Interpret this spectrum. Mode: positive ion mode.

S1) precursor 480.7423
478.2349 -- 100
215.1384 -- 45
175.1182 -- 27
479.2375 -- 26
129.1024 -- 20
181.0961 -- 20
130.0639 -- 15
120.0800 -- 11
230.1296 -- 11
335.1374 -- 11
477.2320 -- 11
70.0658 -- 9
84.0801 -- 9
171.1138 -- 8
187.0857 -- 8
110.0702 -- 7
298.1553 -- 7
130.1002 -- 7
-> By mass alone: 84.0801 C5H10N+, 70.0658 C4H8N+. Retention time: 201 s.

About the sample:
Source: Homo sapiens
Acquired on: maXis
Study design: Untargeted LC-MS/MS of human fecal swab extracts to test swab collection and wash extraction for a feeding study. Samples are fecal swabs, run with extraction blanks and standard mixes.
Material: feces (swab extract)
Method: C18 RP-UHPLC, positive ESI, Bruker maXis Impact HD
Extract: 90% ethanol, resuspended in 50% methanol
Study: feeding study
Tags: human, fecal, swab wash test
Accession: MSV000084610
